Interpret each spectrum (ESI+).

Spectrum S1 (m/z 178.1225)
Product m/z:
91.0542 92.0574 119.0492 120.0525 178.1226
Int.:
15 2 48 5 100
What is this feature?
Low-mass fragments fit 91.0542 C7H7+. Often a marker: 91.0542 (benzyl or tropylium); isomers are possible. It comes off at 2.0 min.

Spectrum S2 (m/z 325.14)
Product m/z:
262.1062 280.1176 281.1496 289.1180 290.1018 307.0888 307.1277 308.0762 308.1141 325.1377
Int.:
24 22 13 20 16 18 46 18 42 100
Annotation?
No confident match or formula. It comes off at 2.0 min.

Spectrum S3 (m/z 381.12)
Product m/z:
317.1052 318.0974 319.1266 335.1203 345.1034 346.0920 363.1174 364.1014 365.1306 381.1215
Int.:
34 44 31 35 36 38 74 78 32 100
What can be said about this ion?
No annotation. It comes off at 2.0 min.

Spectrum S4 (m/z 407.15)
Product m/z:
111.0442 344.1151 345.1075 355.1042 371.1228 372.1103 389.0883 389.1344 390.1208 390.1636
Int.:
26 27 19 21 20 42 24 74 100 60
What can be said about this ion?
Unknown. It comes off at 2.0 min.

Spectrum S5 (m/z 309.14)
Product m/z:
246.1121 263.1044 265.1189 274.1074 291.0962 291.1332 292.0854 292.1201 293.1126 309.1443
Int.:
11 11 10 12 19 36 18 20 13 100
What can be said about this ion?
Likely calcium adduct ion: CaC12H29O4S+. It comes off at 2.0 min.

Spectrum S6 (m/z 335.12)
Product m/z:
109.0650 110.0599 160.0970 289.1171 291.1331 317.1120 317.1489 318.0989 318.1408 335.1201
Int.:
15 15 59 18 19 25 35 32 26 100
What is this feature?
Low-mass fragments fit 109.0650 C7H9O+. It comes off at 2.0 min.

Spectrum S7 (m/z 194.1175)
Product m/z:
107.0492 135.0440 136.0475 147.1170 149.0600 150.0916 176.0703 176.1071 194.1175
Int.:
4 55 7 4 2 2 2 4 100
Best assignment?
Low-mass fragments fit 147.1170 C11H15+. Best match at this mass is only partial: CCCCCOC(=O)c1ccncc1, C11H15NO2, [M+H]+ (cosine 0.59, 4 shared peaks). It comes off at 2.0 min.

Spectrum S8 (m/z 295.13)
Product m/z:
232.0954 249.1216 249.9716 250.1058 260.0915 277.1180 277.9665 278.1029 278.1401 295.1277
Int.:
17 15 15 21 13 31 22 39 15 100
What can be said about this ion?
Likely calcium adduct ion: CaC11H24N2O3Na+. It comes off at 2.0 min.

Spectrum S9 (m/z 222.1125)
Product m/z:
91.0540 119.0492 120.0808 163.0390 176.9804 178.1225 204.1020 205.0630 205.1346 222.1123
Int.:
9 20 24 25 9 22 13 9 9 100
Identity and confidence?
Low-mass fragments fit 120.0808 C8H10N+, 91.0540 C7H7+. Often a marker: 120.0808 (phenylalanine immonium), 91.0540 (benzyl or tropylium); isomers are possible. It comes off at 2.0 min.

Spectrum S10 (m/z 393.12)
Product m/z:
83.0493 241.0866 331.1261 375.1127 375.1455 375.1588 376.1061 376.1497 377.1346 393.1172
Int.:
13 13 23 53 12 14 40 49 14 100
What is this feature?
Unassigned. It comes off at 2.0 min.

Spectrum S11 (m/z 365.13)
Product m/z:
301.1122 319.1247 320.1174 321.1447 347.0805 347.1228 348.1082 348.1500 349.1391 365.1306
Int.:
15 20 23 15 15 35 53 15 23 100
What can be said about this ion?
No confident match or formula. It comes off at 2.0 min.

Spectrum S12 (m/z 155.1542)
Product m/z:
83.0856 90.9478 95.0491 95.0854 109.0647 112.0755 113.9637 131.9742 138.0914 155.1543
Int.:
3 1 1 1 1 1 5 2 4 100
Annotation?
Low-mass fragments fit 95.0854 C7H11+, 83.0856 C6H11+. It comes off at 2.0 min.

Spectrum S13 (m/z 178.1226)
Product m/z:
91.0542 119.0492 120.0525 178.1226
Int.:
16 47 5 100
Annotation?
Low-mass fragments fit 91.0542 C7H7+. Often a marker: 91.0542 (benzyl or tropylium); isomers are possible. It comes off at 2.1 min.

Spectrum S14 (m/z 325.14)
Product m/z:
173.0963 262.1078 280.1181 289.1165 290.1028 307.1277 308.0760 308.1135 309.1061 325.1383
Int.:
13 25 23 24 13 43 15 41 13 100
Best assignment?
Unassigned. It comes off at 2.1 min.

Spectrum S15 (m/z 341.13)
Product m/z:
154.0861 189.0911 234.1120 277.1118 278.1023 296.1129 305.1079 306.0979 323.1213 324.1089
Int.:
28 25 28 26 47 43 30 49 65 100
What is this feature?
Reads as metal adduct ion. It comes off at 2.1 min.

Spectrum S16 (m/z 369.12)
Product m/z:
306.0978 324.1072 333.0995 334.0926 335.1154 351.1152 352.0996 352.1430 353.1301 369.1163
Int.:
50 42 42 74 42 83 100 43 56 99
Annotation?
Reads as metal adduct ion. It comes off at 2.1 min.

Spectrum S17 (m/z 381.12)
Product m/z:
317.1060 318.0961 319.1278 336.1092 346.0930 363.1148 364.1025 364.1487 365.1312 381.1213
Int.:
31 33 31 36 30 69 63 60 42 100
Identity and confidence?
No annotation. It comes off at 2.1 min.

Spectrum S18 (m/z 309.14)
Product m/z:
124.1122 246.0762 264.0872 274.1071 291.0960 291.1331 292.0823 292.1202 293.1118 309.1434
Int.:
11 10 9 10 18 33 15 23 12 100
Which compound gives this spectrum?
Likely calcium adduct ion: CaC12H29O4S+. It comes off at 2.1 min.

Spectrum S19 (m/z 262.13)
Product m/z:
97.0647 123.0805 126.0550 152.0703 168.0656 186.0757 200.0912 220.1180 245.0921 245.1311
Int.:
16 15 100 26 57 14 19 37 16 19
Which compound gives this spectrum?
No confident match or formula. It comes off at 2.1 min.

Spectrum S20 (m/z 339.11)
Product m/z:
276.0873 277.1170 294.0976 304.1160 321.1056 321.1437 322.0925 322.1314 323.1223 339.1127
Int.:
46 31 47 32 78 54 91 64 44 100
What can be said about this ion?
Unassigned. It comes off at 2.1 min.

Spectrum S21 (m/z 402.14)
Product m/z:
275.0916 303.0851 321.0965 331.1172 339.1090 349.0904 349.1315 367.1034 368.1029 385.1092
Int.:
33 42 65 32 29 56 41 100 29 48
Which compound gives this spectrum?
No annotation. It comes off at 2.1 min.

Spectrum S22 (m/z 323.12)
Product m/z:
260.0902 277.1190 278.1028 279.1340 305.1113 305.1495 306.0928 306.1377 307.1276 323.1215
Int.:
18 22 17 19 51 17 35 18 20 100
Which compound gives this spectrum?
No confident match or formula. It comes off at 2.1 min.

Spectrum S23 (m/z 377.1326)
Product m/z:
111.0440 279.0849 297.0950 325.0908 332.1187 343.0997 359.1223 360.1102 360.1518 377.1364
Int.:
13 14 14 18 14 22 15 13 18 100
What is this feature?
Unknown. It comes off at 2.1 min.

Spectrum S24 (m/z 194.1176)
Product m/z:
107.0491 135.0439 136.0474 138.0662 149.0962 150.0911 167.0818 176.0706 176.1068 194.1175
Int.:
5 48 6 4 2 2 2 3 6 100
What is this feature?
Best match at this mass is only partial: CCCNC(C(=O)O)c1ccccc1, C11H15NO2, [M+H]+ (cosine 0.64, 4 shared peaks). It comes off at 2.1 min.

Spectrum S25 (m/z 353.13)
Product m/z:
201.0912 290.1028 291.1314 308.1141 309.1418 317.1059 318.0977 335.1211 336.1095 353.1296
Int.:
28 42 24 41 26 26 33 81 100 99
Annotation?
No confident match or formula. It comes off at 2.1 min.

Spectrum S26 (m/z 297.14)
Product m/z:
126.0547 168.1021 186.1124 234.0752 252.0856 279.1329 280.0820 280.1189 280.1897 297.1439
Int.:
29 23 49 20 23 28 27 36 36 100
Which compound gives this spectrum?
Not annotated. It comes off at 2.1 min.

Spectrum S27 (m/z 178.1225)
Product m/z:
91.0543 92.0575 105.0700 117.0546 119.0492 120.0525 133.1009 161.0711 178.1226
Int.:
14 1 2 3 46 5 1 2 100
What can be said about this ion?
Low-mass fragments fit 91.0543 C7H7+. Often a marker: 91.0543 (benzyl or tropylium); isomers are possible. It comes off at 2.1 min.

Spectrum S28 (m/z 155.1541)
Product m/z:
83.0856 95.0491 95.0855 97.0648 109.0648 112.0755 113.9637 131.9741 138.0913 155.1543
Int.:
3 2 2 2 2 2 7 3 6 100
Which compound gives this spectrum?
Low-mass fragments fit 95.0855 C7H11+, 83.0856 C6H11+. It comes off at 2.1 min.

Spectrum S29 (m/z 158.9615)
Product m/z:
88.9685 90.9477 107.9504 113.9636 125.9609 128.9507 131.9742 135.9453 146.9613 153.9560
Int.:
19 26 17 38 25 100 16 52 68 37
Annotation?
Reads as inorganic or metal-containing ion. It comes off at 2.1 min.

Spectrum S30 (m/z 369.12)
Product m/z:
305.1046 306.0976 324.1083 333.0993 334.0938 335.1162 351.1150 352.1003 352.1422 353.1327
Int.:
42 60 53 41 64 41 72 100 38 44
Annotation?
Reads as metal adduct ion. It comes off at 2.2 min.

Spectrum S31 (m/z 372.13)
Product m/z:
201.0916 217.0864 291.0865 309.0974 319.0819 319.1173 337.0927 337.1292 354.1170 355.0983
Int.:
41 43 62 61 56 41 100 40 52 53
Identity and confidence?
No annotation. It comes off at 2.2 min.

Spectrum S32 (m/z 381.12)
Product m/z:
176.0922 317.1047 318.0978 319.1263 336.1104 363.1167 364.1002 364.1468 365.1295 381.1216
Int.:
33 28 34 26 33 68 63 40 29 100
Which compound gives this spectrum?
No confident match or formula. It comes off at 2.2 min.

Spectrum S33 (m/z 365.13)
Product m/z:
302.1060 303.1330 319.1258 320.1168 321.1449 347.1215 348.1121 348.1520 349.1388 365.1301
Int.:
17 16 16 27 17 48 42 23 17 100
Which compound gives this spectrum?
No annotation. It comes off at 2.2 min.

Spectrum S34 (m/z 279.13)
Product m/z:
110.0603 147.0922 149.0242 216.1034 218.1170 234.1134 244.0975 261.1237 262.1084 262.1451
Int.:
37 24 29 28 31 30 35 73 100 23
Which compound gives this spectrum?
Low-mass fragments fit 110.0603 C6H8NO+. It comes off at 2.2 min.

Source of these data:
Source given for the study: environmental samples
Acquired on: Q Exactive
Preparation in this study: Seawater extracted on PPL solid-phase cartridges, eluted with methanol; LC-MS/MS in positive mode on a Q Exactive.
Extract: PPL solid-phase extraction
Material: seawater dissolved organic matter
Method: positive mode
Study: Marine DOM Hawaii K-Bay Survey
Repository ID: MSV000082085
